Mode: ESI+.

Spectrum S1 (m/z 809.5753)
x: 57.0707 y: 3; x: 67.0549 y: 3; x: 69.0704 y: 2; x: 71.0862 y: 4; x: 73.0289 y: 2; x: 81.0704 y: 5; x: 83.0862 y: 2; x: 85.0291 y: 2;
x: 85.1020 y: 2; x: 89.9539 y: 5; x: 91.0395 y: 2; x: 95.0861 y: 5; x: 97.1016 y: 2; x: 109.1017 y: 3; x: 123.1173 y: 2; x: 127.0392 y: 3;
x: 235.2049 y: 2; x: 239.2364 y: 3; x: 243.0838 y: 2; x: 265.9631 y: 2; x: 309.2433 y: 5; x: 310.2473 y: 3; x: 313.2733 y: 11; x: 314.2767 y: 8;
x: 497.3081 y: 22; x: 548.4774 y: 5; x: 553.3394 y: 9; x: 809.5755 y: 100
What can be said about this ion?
Likely formula C44H82O11 ([M+Na]+, ion C44H82NaO11+). tR 942 s.

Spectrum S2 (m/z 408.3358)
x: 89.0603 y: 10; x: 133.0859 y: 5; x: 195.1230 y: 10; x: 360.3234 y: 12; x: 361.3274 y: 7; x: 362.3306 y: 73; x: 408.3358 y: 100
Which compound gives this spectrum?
Losses from the precursor: CH2O2 to 362.3306. Low-mass fragments fit 133.0859 C6H13O3+, 89.0603 C4H9O2+. tR 925 s.

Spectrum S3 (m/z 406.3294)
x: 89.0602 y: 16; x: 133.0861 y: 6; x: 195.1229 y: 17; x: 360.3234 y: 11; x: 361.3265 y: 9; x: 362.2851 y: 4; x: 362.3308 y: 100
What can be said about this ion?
Ion formula C23H45NNaO3+; adduct and structure open. Another ion of the same compound would help confirm this. Much of the strong signal is not assigned to this ion. tR 956 s.

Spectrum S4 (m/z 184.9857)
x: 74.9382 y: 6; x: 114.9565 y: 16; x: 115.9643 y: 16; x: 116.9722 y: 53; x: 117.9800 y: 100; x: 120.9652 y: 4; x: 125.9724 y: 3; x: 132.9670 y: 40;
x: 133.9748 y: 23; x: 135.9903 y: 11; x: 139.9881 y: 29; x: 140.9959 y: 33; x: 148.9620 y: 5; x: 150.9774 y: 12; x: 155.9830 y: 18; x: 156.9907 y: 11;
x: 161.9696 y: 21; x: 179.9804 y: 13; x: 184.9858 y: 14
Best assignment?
Likely inorganic or metal-containing ion. Estimated probability 0.80. tR 953 s.

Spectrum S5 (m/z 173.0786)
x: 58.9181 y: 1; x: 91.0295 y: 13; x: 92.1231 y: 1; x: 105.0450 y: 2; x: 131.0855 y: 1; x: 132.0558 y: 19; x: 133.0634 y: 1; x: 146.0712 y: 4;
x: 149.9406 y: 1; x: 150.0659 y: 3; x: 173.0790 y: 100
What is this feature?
Low-mass fragments fit 105.0450 C6H5N2+, 91.0295 C5H3N2+. tR 915 s.

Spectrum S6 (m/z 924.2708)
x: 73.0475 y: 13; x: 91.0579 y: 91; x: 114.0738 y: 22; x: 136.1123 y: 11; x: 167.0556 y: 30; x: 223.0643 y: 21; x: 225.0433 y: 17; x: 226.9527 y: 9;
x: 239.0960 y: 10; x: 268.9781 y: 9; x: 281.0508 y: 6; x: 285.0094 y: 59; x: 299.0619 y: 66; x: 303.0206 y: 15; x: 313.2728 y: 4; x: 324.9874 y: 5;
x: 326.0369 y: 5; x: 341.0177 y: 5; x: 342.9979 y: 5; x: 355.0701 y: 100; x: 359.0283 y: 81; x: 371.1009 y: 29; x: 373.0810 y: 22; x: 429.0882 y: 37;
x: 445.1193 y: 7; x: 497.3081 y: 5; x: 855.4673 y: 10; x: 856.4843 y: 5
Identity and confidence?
Likely siloxane background ion. Estimated probability 0.95. tR 944 s.

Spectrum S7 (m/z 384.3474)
x: 55.0551 y: 9 id: C4H7+; x: 57.0707 y: 21 id: C4H9+; x: 67.0551 y: 5 id: C5H7+; x: 69.0705 y: 28 id: C5H9+; x: 71.0862 y: 14 id: C5H11+; x: 81.0703 y: 19 id: C6H9+; x: 83.0861 y: 32 id: C6H11+; x: 85.1017 y: 8 id: C6H13+;
x: 95.0860 y: 16 id: C7H11+; x: 97.0651 y: 6 id: C6H9O+; x: 97.1018 y: 23 id: C7H13+; x: 100.0763 y: 9 id: C5H10NO+; x: 107.0859 y: 6 id: C8H11+; x: 109.1014 y: 9 id: C8H13+; x: 111.0808 y: 8 id: C7H11O+; x: 111.1172 y: 16 id: C8H15+;
x: 114.0916 y: 9 id: C6H12NO+; x: 121.1014 y: 8 id: C9H13+; x: 123.1170 y: 7 id: C9H15+; x: 125.0964 y: 7 id: C8H13O+; x: 128.1072 y: 10 id: C7H14NO+; x: 135.1170 y: 14 id: C10H15+; x: 139.1118 y: 5 id: C9H15O+; x: 149.1322 y: 11 id: C11H17+;
x: 163.1485 y: 8 id: C12H19+; x: 303.3045 y: 18; x: 321.3147 y: 29; x: 338.3415 y: 100
Annotation?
Likely formula C23H45NO3 ([M+H]+, ion C23H46NO3+). Estimated probability 0.98. tR 875 s.

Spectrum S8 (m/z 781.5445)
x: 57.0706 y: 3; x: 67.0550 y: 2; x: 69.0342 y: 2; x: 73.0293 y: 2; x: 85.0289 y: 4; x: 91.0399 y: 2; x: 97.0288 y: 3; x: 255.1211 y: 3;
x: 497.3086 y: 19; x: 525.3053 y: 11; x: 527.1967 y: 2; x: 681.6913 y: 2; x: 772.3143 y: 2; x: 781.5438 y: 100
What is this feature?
Low-mass fragments fit 97.0288 C5H5O2+, 85.0289 C4H5O2+, 69.0342 C4H5O+. tR 859 s.

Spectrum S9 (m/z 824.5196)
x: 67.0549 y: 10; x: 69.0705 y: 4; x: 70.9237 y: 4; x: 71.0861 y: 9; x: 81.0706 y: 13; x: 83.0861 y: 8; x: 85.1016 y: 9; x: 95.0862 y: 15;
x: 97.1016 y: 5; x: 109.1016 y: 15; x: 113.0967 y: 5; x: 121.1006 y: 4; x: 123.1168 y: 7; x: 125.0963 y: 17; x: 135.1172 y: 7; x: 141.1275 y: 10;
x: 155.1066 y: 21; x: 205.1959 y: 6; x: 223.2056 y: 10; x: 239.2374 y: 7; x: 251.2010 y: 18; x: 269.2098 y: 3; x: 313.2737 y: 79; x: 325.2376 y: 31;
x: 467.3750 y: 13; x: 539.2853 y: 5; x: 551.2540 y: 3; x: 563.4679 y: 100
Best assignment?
Low-mass fragments fit 141.1275 C9H17O+, 135.1172 C10H15+, 125.0963 C8H13O+, 123.1168 C9H15+, 109.1016 C8H13+, 97.1016 C7H13+, 95.0862 C7H11+, 85.1016 C6H13+, 83.0861 C6H11+, 81.0706 C6H9+, 71.0861 C5H11+, 67.0549 C5H7+. tR 910 s.

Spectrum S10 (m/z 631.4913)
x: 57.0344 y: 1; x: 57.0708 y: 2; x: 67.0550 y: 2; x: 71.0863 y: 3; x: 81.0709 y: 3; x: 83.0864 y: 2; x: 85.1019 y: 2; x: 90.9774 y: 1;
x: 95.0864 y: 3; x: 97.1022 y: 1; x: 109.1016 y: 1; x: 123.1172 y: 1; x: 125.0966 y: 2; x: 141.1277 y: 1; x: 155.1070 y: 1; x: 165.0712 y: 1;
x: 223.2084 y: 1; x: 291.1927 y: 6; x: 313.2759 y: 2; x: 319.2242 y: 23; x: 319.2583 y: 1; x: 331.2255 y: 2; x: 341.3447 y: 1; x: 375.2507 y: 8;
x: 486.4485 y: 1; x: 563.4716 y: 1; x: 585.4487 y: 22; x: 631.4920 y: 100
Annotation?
Ion formula probably C37H68NaO6+. tR 923 s.

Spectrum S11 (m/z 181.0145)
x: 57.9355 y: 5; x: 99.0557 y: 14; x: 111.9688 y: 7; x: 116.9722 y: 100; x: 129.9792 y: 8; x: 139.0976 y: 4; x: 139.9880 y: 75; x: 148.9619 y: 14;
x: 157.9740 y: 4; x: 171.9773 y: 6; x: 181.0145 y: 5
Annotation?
Likely inorganic or metal-containing ion. Estimated probability 0.80. tR 906 s.

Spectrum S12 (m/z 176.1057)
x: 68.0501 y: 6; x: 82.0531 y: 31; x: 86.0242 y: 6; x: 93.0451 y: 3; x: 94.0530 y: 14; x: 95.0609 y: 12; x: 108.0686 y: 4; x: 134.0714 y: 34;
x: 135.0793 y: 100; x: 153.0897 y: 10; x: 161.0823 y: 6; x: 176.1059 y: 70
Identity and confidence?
Low-mass fragments fit 161.0823 C8H9N4+, 134.0714 C7H8N3+, 68.0501 C4H6N+. tR 941 s.

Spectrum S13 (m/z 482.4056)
x: 70.0568 y: 4; x: 70.0608 y: 4; x: 71.0861 y: 3; x: 89.0602 y: 100; x: 107.0706 y: 7 id: C4H11O3+; x: 130.0864 y: 7; x: 133.0860 y: 68; x: 177.1124 y: 23;
x: 195.1227 y: 6 id: C8H19O5+; x: 239.1484 y: 5; x: 283.1751 y: 64 id: C12H27O7+ (C13H29N lost)
What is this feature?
Likely formula C25H52O7 ([M+NH4]+, ion C25H56NO7+). Estimated probability 0.88. tR 912 s.
Possible structures for C25H52O7 [M+NH4]+ (probability): CCCCCCCCCCCCCOCCOCCOCCOCCOCCOCCO: 0.27; CCCCCCCCCCCC(C)OCCOCCOCCOCCOCCOCCO (in silico): 0.08; none of these: 0.65

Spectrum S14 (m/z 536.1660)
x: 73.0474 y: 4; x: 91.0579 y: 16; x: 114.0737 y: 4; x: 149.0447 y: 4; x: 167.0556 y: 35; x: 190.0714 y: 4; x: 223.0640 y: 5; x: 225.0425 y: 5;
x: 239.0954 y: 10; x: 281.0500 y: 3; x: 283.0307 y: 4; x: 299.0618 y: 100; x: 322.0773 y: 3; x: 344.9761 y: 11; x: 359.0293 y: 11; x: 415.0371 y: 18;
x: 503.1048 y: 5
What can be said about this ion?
Likely siloxane background ion. Estimated probability 0.95. tR 886 s.

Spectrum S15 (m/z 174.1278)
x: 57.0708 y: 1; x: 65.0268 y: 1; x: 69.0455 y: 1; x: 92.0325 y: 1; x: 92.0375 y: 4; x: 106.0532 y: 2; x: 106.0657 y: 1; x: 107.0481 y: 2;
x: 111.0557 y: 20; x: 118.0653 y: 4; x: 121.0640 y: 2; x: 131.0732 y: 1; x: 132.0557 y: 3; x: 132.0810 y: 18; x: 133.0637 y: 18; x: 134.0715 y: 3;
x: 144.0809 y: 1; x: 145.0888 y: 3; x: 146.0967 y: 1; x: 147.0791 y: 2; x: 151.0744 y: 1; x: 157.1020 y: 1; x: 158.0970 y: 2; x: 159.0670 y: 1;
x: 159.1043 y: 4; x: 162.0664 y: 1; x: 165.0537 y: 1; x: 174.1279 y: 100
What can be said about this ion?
Likely formula C12H15N ([M+H]+, ion C12H16N+). tR 906 s.

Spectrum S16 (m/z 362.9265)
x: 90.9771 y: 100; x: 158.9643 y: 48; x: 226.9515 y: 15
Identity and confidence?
Probably not a sample metabolite as such: salt cluster ion, C5H5O10Na6+. Estimated probability 0.94. tR 945 s.

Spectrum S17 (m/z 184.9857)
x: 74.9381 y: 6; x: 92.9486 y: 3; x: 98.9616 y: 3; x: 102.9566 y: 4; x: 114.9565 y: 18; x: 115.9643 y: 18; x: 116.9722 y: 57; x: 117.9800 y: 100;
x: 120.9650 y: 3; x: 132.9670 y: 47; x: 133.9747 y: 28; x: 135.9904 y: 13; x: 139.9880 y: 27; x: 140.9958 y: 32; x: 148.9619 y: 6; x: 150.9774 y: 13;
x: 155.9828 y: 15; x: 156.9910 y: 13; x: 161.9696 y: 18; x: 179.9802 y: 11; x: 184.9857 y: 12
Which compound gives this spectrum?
Likely inorganic or metal-containing ion. Estimated probability 0.80. tR 900 s.

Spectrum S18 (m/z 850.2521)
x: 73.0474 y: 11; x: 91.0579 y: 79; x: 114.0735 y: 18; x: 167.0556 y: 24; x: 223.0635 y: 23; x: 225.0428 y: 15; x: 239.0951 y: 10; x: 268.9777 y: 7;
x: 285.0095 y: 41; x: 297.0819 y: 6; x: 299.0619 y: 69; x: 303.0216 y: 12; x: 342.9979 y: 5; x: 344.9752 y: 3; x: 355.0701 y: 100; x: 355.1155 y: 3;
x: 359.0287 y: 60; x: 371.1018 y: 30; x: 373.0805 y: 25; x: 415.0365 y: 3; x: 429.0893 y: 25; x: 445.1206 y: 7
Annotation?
Likely siloxane background ion. Estimated probability 0.95. tR 863 s.

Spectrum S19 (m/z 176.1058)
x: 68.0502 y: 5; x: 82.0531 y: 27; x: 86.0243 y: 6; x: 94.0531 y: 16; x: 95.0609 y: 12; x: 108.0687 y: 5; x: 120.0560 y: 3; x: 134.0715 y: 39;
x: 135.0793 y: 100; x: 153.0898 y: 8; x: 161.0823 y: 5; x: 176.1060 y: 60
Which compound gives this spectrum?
Low-mass fragments fit 134.0715 C7H8N3+, 68.0502 C4H6N+. tR 863 s.

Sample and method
Source given for the study: environmental samples
Study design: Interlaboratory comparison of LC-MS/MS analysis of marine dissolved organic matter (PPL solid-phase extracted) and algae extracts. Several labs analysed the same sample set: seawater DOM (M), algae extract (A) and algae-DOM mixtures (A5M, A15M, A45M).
Extract: PPL solid-phase extraction
Material: algae extract
Method: laboratory 7
Project: DOM LC-MS/MS Interlab Comparison 2020 COMPILED Dataset
